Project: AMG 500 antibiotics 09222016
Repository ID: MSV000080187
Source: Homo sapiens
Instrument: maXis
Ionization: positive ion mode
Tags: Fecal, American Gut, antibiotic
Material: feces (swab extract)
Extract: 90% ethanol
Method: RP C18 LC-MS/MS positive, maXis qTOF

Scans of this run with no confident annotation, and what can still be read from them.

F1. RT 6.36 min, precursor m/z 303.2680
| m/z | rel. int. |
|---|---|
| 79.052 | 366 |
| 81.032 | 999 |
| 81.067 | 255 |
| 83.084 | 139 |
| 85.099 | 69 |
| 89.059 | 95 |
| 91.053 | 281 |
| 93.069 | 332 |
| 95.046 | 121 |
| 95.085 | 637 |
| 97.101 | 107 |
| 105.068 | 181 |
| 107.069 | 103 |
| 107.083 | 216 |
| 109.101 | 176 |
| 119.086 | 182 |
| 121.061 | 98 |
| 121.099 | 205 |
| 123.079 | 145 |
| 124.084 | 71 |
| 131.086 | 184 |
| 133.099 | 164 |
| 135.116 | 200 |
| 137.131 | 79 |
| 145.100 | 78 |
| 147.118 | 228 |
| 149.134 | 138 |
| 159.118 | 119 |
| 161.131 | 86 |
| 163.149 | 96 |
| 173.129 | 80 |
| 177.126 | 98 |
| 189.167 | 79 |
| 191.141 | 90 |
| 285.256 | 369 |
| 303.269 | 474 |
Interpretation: Candidate ion formulas, none certain: C21H35O+ (42% of fragment height). Assuming C21H35O+: peaks explained: 285.256 C21H33+, 191.141 C13H19O+, 177.126 C12H17O+, 161.131 C12H17+, 145.100 C11H13+, 137.131 C10H17+, 135.116 C10H15+, 131.086 C10H11+, 123.079 C8H11O+, 109.101 C8H13+, 97.101 C7H13+, 95.085 C7H11+, 93.069 C7H9+, 83.084 C6H11+, 81.032 C5H5O+. Losses from the precursor: H2O to 285.256.

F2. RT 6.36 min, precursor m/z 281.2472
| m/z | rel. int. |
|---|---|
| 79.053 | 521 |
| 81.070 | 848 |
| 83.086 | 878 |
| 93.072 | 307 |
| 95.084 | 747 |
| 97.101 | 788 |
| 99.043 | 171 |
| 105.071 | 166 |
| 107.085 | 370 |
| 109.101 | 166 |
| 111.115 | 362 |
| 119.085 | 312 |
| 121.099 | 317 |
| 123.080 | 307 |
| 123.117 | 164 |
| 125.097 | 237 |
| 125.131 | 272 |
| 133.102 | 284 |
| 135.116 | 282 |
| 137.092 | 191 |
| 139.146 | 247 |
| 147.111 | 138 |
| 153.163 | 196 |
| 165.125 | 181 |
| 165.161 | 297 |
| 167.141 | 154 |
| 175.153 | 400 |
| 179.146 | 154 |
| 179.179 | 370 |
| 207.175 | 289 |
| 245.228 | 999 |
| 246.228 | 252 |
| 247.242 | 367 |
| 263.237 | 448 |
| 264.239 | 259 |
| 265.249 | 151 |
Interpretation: Ion formula C18H33O2+; adduct and structure open. This scan alone may not settle the call.

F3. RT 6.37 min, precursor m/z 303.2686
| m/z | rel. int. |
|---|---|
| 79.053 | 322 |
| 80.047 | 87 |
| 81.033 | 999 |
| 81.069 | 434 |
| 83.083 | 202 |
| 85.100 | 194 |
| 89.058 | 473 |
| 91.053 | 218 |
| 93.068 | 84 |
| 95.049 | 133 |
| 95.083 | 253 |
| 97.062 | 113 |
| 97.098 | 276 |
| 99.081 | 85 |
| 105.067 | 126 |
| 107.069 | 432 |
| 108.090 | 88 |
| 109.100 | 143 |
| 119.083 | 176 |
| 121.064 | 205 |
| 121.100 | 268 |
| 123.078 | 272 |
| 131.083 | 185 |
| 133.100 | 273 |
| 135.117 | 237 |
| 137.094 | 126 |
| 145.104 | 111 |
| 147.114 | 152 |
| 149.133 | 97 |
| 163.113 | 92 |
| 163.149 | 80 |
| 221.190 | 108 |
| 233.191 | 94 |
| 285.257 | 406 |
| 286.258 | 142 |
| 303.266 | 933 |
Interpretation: Ion formula C21H35O+; adduct and structure open. This scan alone may not settle the call.
Structure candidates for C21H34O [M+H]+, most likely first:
2-[(8Z,11Z)-heptadeca-8,11-dienyl]furan, CCCCCC=CCC=CCCCCCCCc1ccco1 0.10
something else 0.90
Peak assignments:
79.053 = C6H7+
81.033 = C5H5O+
81.069 = C6H9+
85.100 = C6H13+
91.053 = C7H7+
95.049 = C6H7O+
109.100 = C8H13+ loss of C13H22O
121.064 = C8H9O+ loss of C13H26
121.100 = C9H13+ loss of C12H22O
133.100 = C10H13+ loss of C11H22O
285.257 = C21H33+ loss of H2O

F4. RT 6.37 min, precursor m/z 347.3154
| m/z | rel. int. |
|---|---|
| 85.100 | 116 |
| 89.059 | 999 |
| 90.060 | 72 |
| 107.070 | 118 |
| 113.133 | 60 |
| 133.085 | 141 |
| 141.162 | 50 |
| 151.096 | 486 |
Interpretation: [M+H]+ of C20H42O4; a weak lead is 2-[2-(2-tetradecoxyethoxy)ethoxy]ethanol, CCCCCCCCCCCCCCOCCOCCOCCO or something close to it.
Structure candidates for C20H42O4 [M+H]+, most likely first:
2-[2-(2-tetradecoxyethoxy)ethoxy]ethanol, CCCCCCCCCCCCCCOCCOCCOCCO 0.41
something else 0.59
Peak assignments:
85.100 = C6H13+
107.070 = C4H11O3+
151.096 = C6H15O4+ loss of C14H28

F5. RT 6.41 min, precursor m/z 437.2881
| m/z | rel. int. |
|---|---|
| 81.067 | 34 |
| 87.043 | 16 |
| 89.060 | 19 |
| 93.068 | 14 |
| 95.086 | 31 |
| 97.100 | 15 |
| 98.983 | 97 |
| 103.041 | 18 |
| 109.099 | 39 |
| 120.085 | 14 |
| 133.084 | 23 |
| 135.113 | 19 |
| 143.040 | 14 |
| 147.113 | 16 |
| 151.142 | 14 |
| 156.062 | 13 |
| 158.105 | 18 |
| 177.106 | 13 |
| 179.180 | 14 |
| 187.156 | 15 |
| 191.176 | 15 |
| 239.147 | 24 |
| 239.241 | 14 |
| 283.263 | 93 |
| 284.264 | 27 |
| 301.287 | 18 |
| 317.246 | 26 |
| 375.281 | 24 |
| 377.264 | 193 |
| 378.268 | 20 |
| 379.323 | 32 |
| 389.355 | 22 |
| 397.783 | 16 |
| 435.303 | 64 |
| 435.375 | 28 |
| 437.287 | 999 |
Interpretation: Ion formula probably C23H42NaO6+. This scan alone may not settle the call.
Peak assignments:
87.043 = C4H7O2+
97.100 = C7H13+
239.147 = C10H23O6+ loss of C13H19Na
301.287 = C22H37+ loss of CH5NaO6
317.246 = C21H33O2+ loss of C2H9NaO4
377.264 = C21H38NaO4+ loss of C2H4O2
437.287 = C23H42NaO6+ precursor

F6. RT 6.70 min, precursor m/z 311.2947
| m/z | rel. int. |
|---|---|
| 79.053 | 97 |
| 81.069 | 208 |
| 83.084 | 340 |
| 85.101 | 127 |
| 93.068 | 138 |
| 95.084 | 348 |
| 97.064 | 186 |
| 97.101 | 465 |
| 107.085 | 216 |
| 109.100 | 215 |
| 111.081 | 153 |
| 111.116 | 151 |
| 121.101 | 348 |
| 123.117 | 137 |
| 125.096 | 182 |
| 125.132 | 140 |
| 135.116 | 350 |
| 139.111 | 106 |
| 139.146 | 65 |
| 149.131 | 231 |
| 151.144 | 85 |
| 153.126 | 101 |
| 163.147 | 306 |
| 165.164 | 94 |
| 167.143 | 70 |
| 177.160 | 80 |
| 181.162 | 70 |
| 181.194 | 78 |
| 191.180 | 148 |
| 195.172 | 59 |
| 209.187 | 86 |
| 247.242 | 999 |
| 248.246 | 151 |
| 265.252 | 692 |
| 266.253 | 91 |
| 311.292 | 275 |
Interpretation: Ion formula C20H39O2+; adduct and structure open.
Peak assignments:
79.053 = C6H7+
81.069 = C6H9+
83.084 = C6H11+
85.101 = C6H13+
95.084 = C7H11+
97.064 = C6H9O+
97.101 = C7H13+
107.085 = C8H11+
109.100 = C8H13+
111.081 = C7H11O+
111.116 = C8H15+
121.101 = C9H13+ loss of C11H26O2
123.117 = C9H15+ loss of C11H24O2
125.096 = C8H13O+ loss of C12H26O
125.132 = C9H17+ loss of C11H22O2
135.116 = C10H15+ loss of C10H24O2
139.111 = C9H15O+ loss of C11H24O
149.131 = C11H17+ loss of C9H22O2
153.126 = C10H17O+ loss of C10H22O
163.147 = C12H19+ loss of C8H20O2
167.143 = C11H19O+ loss of C9H20O
181.194 = C13H25+ loss of C7H14O2
195.172 = C13H23O+ loss of C7H16O
311.292 = C20H39O2+ precursor

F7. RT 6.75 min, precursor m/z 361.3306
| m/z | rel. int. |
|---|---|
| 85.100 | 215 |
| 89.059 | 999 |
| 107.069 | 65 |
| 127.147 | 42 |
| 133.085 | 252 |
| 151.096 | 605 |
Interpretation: [M+H]+ of C21H44O4; a weak lead is 2-[2-(2-pentadecoxyethoxy)ethoxy]ethanol, CCCCCCCCCCCCCCCOCCOCCOCCO or something close to it.
Structure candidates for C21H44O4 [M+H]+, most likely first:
2-[2-(2-pentadecoxyethoxy)ethoxy]ethanol, CCCCCCCCCCCCCCCOCCOCCOCCO 0.67
something else 0.33
Peak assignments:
85.100 = C6H13+
107.069 = C4H11O3+
127.147 = C9H19+
151.096 = C6H15O4+

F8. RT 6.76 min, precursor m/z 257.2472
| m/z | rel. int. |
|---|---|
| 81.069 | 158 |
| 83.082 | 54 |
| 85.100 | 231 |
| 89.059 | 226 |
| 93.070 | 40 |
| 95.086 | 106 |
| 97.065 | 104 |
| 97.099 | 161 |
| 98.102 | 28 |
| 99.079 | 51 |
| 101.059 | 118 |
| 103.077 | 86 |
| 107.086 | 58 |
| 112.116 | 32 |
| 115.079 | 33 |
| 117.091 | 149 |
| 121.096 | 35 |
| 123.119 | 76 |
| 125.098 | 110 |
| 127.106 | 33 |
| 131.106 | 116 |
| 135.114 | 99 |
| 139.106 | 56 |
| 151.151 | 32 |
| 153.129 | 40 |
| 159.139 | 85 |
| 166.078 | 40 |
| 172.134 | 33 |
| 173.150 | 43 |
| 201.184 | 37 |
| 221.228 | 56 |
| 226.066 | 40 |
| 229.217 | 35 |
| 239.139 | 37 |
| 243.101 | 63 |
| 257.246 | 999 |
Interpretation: Ion formula C16H33O2+; adduct and structure open.

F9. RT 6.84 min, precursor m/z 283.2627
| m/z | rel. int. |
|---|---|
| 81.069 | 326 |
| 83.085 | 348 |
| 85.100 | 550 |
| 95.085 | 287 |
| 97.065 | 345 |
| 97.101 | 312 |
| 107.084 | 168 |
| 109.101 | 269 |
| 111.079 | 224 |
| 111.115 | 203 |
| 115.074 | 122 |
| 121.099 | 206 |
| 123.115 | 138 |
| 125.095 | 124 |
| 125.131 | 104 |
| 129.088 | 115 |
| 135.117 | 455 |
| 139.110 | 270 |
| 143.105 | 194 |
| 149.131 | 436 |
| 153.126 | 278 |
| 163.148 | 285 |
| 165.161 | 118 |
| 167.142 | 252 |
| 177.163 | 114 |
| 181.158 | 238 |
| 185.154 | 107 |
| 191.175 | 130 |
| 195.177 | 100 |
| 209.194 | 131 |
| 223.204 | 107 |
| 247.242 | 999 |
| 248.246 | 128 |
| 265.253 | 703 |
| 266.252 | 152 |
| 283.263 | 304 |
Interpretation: Ion formula C18H35O2+; adduct and structure open.
Peak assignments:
81.069 = C6H9+
83.085 = C6H11+
85.100 = C6H13+ loss of C12H22O2
95.085 = C7H11+ loss of C11H24O2
97.101 = C7H13+ loss of C11H22O2
109.101 = C8H13+ loss of C10H22O2
111.079 = C7H11O+ loss of C11H24O
111.115 = C8H15+ loss of C10H20O2
115.074 = C6H11O2+ loss of C12H24
125.095 = C8H13O+ loss of C10H22O
125.131 = C9H17+ loss of C9H18O2
135.117 = C10H15+ loss of C8H20O2
139.110 = C9H15O+ loss of C9H20O
143.105 = C8H15O2+ loss of C10H20
149.131 = C11H17+ loss of C7H18O2
153.126 = C10H17O+ loss of C8H18O
167.142 = C11H19O+ loss of C7H16O
181.158 = C12H21O+ loss of C6H14O
223.204 = C15H27O+ loss of C3H8O
283.263 = C18H35O2+ precursor

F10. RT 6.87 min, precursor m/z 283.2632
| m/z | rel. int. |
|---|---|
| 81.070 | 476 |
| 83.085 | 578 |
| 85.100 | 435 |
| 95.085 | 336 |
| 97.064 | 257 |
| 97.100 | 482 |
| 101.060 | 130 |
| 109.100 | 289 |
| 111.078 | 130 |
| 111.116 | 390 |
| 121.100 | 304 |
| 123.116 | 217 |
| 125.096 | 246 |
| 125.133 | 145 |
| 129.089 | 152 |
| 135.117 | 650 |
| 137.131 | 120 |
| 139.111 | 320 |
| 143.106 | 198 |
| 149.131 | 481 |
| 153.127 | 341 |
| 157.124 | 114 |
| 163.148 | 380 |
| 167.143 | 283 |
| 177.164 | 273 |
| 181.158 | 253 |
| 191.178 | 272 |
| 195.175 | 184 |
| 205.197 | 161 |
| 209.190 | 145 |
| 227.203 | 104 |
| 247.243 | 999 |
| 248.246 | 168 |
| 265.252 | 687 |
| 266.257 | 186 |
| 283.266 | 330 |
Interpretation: Ion formula C18H35O2+; adduct and structure open.
Peak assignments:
81.070 = C6H9+
83.085 = C6H11+
85.100 = C6H13+ loss of C12H22O2
95.085 = C7H11+ loss of C11H24O2
97.064 = C6H9O+ loss of C12H26O
97.100 = C7H13+ loss of C11H22O2
101.060 = C5H9O2+ loss of C13H26
109.100 = C8H13+ loss of C10H22O2
111.116 = C8H15+ loss of C10H20O2
121.100 = C9H13+ loss of C9H22O2
123.116 = C9H15+ loss of C9H20O2
125.096 = C8H13O+ loss of C10H22O
125.133 = C9H17+ loss of C9H18O2
129.089 = C7H13O2+ loss of C11H22
139.111 = C9H15O+ loss of C9H20O
143.106 = C8H15O2+ loss of C10H20
149.131 = C11H17+ loss of C7H18O2
153.127 = C10H17O+ loss of C8H18O
167.143 = C11H19O+ loss of C7H16O
181.158 = C12H21O+ loss of C6H14O
209.190 = C14H25O+ loss of C4H10O

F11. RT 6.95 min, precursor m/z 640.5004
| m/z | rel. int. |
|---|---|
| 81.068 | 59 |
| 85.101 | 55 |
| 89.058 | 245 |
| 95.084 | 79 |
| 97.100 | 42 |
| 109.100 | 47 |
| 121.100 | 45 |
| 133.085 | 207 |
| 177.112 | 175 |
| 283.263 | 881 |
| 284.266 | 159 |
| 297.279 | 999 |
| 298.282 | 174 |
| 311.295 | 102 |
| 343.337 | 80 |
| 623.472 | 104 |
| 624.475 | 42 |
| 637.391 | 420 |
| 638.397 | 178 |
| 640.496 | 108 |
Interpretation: Losses from the precursor: NH3 to 623.472. Small ions: 95.084 C7H11+, 89.058 C4H9O2+, 85.101 C6H13+. Commonly read as 89.058 (polyethylene glycol unit), though other structures fit.

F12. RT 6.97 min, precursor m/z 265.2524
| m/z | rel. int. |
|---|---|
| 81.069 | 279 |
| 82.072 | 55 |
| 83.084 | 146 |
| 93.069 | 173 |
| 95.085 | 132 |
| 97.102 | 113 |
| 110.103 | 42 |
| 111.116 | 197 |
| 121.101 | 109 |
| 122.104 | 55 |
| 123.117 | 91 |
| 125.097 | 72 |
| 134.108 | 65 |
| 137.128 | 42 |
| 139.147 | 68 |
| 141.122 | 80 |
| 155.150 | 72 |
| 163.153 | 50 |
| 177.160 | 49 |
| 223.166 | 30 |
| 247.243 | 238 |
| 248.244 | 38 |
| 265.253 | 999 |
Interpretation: Small ions: 139.147 C10H19+, 123.117 C9H15+, 121.101 C9H13+, 111.116 C8H15+, 95.085 C7H11+, 93.069 C7H9+, 81.069 C6H9+.

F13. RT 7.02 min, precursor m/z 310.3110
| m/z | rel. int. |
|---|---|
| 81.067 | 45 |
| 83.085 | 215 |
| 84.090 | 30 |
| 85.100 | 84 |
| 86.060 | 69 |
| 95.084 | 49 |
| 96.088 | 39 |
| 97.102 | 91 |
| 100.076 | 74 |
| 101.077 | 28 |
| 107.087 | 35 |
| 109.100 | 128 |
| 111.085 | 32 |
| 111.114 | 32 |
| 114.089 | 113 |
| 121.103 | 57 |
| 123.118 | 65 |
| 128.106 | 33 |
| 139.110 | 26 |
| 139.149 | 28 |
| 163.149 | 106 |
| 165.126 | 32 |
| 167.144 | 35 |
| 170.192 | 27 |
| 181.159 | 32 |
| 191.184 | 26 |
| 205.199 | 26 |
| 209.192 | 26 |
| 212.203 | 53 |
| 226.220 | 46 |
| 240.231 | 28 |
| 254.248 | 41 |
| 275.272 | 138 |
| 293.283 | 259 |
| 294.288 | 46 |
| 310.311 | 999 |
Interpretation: Candidate ion formulas, none certain: C20H40NO+ (40% of fragment height). The first would be C20H39NO as [M+H]+. Assuming C20H40NO+: assigned ions: 293.283 C20H37O+, 275.272 C20H35+, 240.231 C15H30NO+, 165.126 C11H17O+, 128.106 C7H14NO+, 109.100 C8H13+, 95.084 C7H11+, 86.060 C4H8NO+, 85.100 C6H13+, 83.085 C6H11+. Losses from the precursor: NH3 to 293.283, H2O + NH3 to 275.272, C4H8 to 254.248.

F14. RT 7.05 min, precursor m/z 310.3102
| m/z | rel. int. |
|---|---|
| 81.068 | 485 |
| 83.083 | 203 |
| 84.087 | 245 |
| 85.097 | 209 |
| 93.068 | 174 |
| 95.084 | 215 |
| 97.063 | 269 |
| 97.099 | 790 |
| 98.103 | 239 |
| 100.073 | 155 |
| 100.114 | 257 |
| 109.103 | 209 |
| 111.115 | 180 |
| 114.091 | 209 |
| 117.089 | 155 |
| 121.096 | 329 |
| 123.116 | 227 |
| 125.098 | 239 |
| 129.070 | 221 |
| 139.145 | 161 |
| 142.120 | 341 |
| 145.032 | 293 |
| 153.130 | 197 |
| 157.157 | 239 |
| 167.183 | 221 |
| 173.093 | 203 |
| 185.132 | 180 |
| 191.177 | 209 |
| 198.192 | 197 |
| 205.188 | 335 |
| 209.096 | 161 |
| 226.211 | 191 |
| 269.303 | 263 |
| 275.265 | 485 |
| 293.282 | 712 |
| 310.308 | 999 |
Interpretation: Ion formula C20H40NO+; adduct and structure open. Much of the strong signal is not assigned to this ion.

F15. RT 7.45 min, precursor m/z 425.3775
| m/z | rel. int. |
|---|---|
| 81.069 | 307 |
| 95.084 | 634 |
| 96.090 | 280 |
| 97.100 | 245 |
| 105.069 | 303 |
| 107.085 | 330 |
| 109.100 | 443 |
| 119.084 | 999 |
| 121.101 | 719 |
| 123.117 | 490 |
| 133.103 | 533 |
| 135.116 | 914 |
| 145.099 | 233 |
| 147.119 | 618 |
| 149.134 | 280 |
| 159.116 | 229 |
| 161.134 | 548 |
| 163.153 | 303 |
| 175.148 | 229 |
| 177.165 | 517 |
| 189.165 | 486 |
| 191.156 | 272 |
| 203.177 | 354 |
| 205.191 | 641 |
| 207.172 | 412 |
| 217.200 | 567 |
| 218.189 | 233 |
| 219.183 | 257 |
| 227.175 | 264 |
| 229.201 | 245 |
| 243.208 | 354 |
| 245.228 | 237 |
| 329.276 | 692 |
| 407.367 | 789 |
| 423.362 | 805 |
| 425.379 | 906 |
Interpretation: Small ions: 159.116 C12H15+, 135.116 C10H15+, 123.117 C9H15+, 121.101 C9H13+, 109.100 C8H13+, 107.085 C8H11+, 105.069 C8H9+, 97.100 C7H13+, 95.084 C7H11+.

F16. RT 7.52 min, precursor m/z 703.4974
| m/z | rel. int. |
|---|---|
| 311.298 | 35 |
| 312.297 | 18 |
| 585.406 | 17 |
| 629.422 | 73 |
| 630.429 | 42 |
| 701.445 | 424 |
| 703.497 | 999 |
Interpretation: Ion formula probably C36H72NaO11+. This ion alone may not settle the call.
